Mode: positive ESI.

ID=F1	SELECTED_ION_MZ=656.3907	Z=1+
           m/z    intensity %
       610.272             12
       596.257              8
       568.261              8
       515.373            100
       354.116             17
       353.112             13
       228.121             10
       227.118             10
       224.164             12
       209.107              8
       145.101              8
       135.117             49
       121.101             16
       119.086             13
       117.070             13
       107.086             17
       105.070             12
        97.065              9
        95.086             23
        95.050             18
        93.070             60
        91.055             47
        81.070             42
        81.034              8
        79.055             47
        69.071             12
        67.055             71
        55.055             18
Best ion formula, uncertain: C34H59NO9P+. (p = 0.67). It comes off at 14.6 min.
Peaks:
- 55.055: C4H7+
- 67.055: C5H7+
- 69.071: C5H9+
- 79.055: C6H7+
- 81.034: C5H5O+
- 81.070: C6H9+
- 91.055: C7H7+
- 93.070: C7H9+
- 95.050: C6H7O+
- 95.086: C7H11+
- 97.065: C6H9O+
- 105.070: C8H9+
- 107.086: C8H11+
- 117.070: C9H9+
- 119.086: C9H11+
- 121.101: C9H13+
- 135.117: C10H15+
- 145.101: C11H13+

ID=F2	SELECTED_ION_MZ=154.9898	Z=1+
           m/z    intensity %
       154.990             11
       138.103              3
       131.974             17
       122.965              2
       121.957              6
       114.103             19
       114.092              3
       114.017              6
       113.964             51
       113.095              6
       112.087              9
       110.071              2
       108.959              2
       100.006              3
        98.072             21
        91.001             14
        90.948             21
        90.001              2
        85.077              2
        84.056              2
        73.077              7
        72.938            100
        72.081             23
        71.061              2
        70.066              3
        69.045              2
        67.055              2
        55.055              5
Probably not a sample metabolite as such: iron adduct ion, FeC4H7N2O+. (p = 0.93). It comes off at 14.6 min.

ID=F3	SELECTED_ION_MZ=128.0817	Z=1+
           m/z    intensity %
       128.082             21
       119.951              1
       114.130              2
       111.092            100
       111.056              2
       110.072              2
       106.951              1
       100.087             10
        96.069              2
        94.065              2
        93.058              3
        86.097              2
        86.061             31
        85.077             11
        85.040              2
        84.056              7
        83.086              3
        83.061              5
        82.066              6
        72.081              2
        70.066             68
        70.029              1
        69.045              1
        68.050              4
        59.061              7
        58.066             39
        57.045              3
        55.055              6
Best ion formula, uncertain: C5H10N3O+. (p = 0.80). It comes off at 14.6 min.
Peaks:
- 55.055: C4H7+ loss of CH3N3O
- 58.066: C3H8N+ loss of C2H2N2O
- 59.061: C2H7N2+ loss of C3H3NO
- 68.050: C4H6N+ loss of CH4N2O
- 70.066: C4H8N+ loss of CH2N2O
- 83.061: C4H7N2+ loss of CH3NO
- 84.056: C3H6N3+ loss of C2H4O
- 85.077: C4H9N2+ loss of HNCO
- 86.061: C4H8NO+ loss of CH2N2
- 100.087: C4H10N3+ loss of CO
- 128.082: C5H10N3O+ (precursor)

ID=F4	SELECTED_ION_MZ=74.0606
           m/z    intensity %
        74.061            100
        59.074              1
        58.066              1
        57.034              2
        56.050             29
Ion formula C3H8NO+; adduct and structure open. (p = 0.92). It comes off at 14.6 min.
Possible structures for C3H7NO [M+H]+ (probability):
- N-Methylacetamide, CNC(C)=O (17%)
- Acetone oxime, CC(C)=NO (7%)
- 3-methylaziridin-2-ol, CC1NC1O (4%)
- Oxazolidine, C1COCN1 (3%)
- not listed (69%)
Peaks:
- 56.050: C3H6N+ loss of H2O
- 57.034: C3H5O+ loss of NH3
- 74.061: C3H8NO+ (precursor)

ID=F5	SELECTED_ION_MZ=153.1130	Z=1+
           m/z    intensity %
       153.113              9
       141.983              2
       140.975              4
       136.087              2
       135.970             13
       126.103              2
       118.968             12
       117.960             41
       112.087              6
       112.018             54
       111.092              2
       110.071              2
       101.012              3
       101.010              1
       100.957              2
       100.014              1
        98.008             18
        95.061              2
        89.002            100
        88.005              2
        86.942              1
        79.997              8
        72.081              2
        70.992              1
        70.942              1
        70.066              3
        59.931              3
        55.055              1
Best ion formula, uncertain: C7H13N4+. Some main peaks are unassigned, so the spectrum may be mixed. It comes off at 14.6 min.

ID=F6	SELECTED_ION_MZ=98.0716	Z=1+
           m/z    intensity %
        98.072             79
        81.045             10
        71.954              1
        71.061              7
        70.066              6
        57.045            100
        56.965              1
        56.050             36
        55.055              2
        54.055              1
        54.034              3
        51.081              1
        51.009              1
Best ion formula, uncertain: C4H8N3+. (p = 0.90). It comes off at 14.7 min.
Peaks:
- 56.050: C3H6N+ loss of CH2N2
- 57.045: C2H5N2+ loss of C2H3N
- 71.061: C3H7N2+ loss of HCN
- 81.045: C4H5N2+ loss of NH3
- 98.072: C4H8N3+ (precursor)

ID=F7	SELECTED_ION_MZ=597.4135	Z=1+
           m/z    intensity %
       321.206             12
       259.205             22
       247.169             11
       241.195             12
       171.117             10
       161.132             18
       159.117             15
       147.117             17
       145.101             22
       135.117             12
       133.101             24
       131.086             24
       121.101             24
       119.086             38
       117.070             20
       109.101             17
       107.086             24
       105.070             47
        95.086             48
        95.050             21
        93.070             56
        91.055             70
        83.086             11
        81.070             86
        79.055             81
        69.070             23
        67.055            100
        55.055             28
Best ion formula, uncertain: C37H57O6+. This scan alone may not settle the call. (p = 0.78). It comes off at 14.7 min.
Peaks:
- 55.055: C4H7+
- 67.055: C5H7+
- 69.070: C5H9+
- 79.055: C6H7+
- 81.070: C6H9+
- 83.086: C6H11+
- 91.055: C7H7+
- 93.070: C7H9+
- 95.050: C6H7O+
- 95.086: C7H11+
- 105.070: C8H9+
- 107.086: C8H11+
- 109.101: C8H13+
- 117.070: C9H9+
- 119.086: C9H11+
- 121.101: C9H13+
- 131.086: C10H11+
- 133.101: C10H13+
- 135.117: C10H15+
- 145.101: C11H13+
- 147.117: C11H15+
- 159.117: C12H15+
- 161.132: C12H17+
- 171.117: C13H15+
- 241.195: C18H25+
- 247.169: C16H23O2+
- 259.205: C18H27O+
- 321.206: C19H29O4+

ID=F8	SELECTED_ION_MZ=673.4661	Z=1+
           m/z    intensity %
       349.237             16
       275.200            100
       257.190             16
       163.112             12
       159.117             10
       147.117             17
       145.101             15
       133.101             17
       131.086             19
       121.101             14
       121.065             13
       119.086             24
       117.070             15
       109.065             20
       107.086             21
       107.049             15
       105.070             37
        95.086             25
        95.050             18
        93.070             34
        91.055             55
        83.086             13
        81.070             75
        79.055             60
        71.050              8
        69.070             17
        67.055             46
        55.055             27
Best ion formula, uncertain: C40H65O8+. (p = 0.78). It comes off at 14.7 min.
Peaks:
- 55.055: C4H7+
- 67.055: C5H7+
- 69.070: C5H9+
- 71.050: C4H7O+
- 79.055: C6H7+
- 81.070: C6H9+
- 83.086: C6H11+
- 91.055: C7H7+
- 93.070: C7H9+
- 95.050: C6H7O+
- 95.086: C7H11+
- 105.070: C8H9+
- 107.049: C7H7O+
- 107.086: C8H11+
- 109.065: C7H9O+
- 117.070: C9H9+
- 119.086: C9H11+
- 121.065: C8H9O+
- 121.101: C9H13+
- 131.086: C10H11+
- 133.101: C10H13+
- 145.101: C11H13+
- 147.117: C11H15+
- 159.117: C12H15+
- 163.112: C11H15O+
- 257.190: C18H25O+
- 275.200: C18H27O2+
- 349.237: C21H33O4+

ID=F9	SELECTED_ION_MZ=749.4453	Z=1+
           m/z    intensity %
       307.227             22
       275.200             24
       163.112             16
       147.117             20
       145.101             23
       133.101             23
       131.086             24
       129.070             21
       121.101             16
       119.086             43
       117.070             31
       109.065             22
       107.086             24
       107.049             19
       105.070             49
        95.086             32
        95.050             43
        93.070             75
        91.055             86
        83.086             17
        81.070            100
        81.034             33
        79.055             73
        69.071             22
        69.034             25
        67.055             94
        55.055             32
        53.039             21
Best ion formula, uncertain: C41H65O12+. (p = 0.78). It comes off at 14.7 min.
Peaks:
- 53.039: C4H5+
- 55.055: C4H7+
- 67.055: C5H7+
- 69.034: C4H5O+
- 69.071: C5H9+
- 79.055: C6H7+
- 81.034: C5H5O+
- 81.070: C6H9+
- 83.086: C6H11+
- 91.055: C7H7+
- 93.070: C7H9+
- 95.050: C6H7O+
- 95.086: C7H11+
- 105.070: C8H9+
- 107.049: C7H7O+
- 107.086: C8H11+
- 109.065: C7H9O+
- 117.070: C9H9+
- 119.086: C9H11+
- 121.101: C9H13+
- 129.070: C10H9+
- 131.086: C10H11+
- 133.101: C10H13+
- 145.101: C11H13+
- 147.117: C11H15+
- 163.112: C11H15O+
- 275.200: C18H27O2+
- 307.227: C19H31O3+

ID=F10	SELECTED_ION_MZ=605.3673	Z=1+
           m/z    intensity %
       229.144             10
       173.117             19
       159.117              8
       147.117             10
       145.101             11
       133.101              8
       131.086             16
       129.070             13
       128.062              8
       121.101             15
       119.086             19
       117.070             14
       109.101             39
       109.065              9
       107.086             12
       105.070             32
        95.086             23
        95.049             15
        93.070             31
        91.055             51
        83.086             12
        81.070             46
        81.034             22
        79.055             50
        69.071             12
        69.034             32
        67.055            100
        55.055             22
Formula candidates: C34H53O9+, score 0.78. If C34H53O9+: main product ions: 229.144 C12H21O4+, 173.117 C9H17O3+, 159.117 C12H15+, 147.117 C11H15+, 145.101 C11H13+, 133.101 C10H13+, 131.086 C10H11+, 129.070 C10H9+, 121.101 C9H13+, 119.086 C9H11+, 117.070 C9H9+, 109.101 C8H13+, 109.065 C7H9O+, 107.086 C8H11+, 105.070 C8H9+, 95.086 C7H11+, 95.049 C6H7O+, 93.070 C7H9+, 91.055 C7H7+, 83.086 C6H11+, 81.070 C6H9+, 81.034 C5H5O+, 79.055 C6H7+, 69.071 C5H9+, 69.034 C4H5O+, 67.055 C5H7+, 55.055 C4H7+. It comes off at 14.8 min.

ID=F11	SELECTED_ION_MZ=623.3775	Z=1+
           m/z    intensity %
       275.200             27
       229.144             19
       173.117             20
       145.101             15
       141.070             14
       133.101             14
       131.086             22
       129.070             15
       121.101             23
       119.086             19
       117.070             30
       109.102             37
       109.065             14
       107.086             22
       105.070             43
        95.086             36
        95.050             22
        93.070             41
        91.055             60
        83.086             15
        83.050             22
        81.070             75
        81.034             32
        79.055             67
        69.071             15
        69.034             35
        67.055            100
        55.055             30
Best ion formula, uncertain: C34H55O10+. (p = 0.56). It comes off at 14.8 min.
Peaks:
- 55.055: C4H7+
- 67.055: C5H7+
- 69.034: C4H5O+
- 69.071: C5H9+
- 79.055: C6H7+
- 81.034: C5H5O+
- 81.070: C6H9+
- 83.050: C5H7O+
- 83.086: C6H11+
- 91.055: C7H7+
- 93.070: C7H9+
- 95.050: C6H7O+
- 95.086: C7H11+
- 105.070: C8H9+
- 107.086: C8H11+
- 109.065: C7H9O+
- 109.102: C8H13+
- 117.070: C9H9+
- 119.086: C9H11+
- 121.101: C9H13+
- 129.070: C10H9+
- 131.086: C10H11+
- 133.101: C10H13+
- 141.070: C11H9+
- 145.101: C11H13+
- 173.117: C9H17O3+
- 229.144: C12H21O4+

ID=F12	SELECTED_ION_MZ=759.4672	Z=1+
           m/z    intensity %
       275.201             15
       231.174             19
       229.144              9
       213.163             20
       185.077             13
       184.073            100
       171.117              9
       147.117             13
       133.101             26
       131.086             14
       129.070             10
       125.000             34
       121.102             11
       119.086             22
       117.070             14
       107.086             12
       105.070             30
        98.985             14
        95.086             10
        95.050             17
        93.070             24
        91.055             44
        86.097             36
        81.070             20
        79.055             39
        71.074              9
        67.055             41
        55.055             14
Small ions: 171.117 C13H15+, 147.117 C11H15+, 133.101 C10H13+, 131.086 C10H11+, 129.070 C10H9+, 121.102 C9H13+, 119.086 C9H11+, 117.070 C9H9+, 107.086 C8H11+, 105.070 C8H9+, 95.086 C7H11+, 95.050 C6H7O+, 93.070 C7H9+, 91.055 C7H7+, 86.097 C5H12N+, 81.070 C6H9+, 79.055 C6H7+, 67.055 C5H7+, 55.055 C4H7+. It comes off at 14.8 min.

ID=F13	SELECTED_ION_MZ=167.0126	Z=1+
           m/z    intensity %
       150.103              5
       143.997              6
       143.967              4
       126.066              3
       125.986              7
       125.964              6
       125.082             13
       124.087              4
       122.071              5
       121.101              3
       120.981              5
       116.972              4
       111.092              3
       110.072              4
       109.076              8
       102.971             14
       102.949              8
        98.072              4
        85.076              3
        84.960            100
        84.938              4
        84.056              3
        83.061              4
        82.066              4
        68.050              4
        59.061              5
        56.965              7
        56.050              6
Reads as inorganic or metal-containing ion. This scan alone may not settle the call. (p = 0.78). It comes off at 14.8 min.

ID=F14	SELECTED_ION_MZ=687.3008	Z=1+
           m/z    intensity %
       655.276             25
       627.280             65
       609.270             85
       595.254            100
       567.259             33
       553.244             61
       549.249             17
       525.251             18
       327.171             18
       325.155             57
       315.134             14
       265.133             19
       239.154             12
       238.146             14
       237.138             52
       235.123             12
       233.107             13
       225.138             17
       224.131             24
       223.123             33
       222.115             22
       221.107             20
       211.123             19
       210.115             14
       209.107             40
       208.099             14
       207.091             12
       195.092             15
Likely formula C37H42N4O9 ([M+H]+, ion C37H43N4O9+). Class: Tetrapyrroles and derivatives. (p = 0.77). It comes off at 14.8 min.
Peaks:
- 195.092: C13H11N2+
- 209.107: C14H13N2+
- 210.115: C14H14N2+•
- 211.123: C14H15N2+
- 221.107: C15H13N2+
- 222.115: C15H14N2+•
- 223.123: C15H15N2+
- 224.131: C15H16N2+•
- 233.107: C16H13N2+
- 237.138: C16H17N2+
- 238.146: C16H18N2+•
- 239.154: C16H19N2+
- 265.133: C17H17N2O+
- 315.134: C17H19N2O4+
- 325.155: C19H21N2O3+
- 327.171: C19H23N2O3+
- 525.251: C31H33N4O4+
- 627.280: C35H39N4O7+ loss of C2H4O2
- 655.276: C36H39N4O8+ loss of CH4O

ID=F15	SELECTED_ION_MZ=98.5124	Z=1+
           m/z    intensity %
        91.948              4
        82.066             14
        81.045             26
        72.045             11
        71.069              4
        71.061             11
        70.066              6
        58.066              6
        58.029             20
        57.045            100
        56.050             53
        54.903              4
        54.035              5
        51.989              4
Not annotated. It comes off at 14.8 min.

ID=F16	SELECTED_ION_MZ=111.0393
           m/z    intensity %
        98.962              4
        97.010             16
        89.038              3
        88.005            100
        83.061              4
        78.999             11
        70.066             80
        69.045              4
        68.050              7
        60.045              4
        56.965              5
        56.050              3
No annotation. It comes off at 14.9 min.

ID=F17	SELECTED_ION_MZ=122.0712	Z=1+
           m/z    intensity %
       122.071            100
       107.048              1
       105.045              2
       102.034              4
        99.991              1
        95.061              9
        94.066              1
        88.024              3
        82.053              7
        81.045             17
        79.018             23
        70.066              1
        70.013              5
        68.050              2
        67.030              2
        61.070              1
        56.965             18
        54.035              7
Ion formula C6H8N3+; adduct and structure open. This scan alone may not settle the call. It comes off at 14.9 min.

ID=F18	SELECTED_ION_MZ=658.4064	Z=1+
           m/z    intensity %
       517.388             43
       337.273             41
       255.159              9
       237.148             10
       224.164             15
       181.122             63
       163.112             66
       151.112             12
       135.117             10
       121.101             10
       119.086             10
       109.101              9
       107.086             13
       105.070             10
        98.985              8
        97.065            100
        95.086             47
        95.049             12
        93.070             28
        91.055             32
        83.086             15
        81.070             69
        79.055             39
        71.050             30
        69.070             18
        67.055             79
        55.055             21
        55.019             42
Best ion formula, uncertain: C34H61NO9P+. (p = 0.54). It comes off at 14.9 min.
Peaks:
- 55.019: C3H3O+
- 55.055: C4H7+
- 67.055: C5H7+
- 69.070: C5H9+
- 71.050: C4H7O+
- 79.055: C6H7+
- 81.070: C6H9+
- 83.086: C6H11+
- 91.055: C7H7+
- 93.070: C7H9+
- 95.049: C6H7O+
- 95.086: C7H11+
- 97.065: C6H9O+
- 98.985: H4O4P+
- 105.070: C8H9+
- 107.086: C8H11+
- 109.101: C8H13+
- 119.086: C9H11+
- 121.101: C9H13+
- 135.117: C10H15+
- 151.112: C10H15O+
- 163.112: C11H15O+
- 181.122: C11H17O2+
- 224.164: C13H22NO2+
- 255.159: C14H23O4+
- 337.273: C21H37O3+
- 517.388: C32H53O5+

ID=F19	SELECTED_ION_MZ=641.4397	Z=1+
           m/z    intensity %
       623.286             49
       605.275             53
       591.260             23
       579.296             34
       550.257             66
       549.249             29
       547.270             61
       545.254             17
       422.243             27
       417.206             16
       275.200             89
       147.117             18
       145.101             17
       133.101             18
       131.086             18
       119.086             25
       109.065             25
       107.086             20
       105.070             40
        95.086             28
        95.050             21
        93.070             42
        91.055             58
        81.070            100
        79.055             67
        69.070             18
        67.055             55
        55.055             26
Best ion formula, uncertain: C39H61O7+. This scan alone may not settle the call. (p = 0.70). It comes off at 14.9 min.
Possible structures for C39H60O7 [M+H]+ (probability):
- CCC=CCC1C(=O)C=CC1CCCCCCCC(=O)OCC(CO)OC(=O)CCCCCCCC1C=CC(=O)C1CC=CCC (in silico) (8%)
- CCC=CCC1C(=O)C=CC1CCCCCCCC(=O)OCC(O)COC(=O)CCCCCCCC1C=CC(=O)C1CC=CCC (in silico) (3%)
- not listed (89%)
Peaks:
- 55.055: C4H7+
- 67.055: C5H7+
- 69.070: C5H9+
- 79.055: C6H7+
- 81.070: C6H9+
- 91.055: C7H7+
- 93.070: C7H9+
- 95.050: C6H7O+
- 95.086: C7H11+
- 105.070: C8H9+
- 107.086: C8H11+
- 109.065: C7H9O+
- 119.086: C9H11+
- 131.086: C10H11+
- 133.101: C10H13+
- 145.101: C11H13+
- 147.117: C11H15+
- 275.200: C18H27O2+

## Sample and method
Species: Arabidopsis thaliana
Mass spectrometer: Q Exactive
Genotype: wild type (Col)
Material: leaves
Time: 0 h after wounding
Method: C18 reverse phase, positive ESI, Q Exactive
Setting: far-red enriched light
Extract: methanol-water (1:1)
Treatment: wounding
Study: Athaliana WT mutant 0-6h positive mode
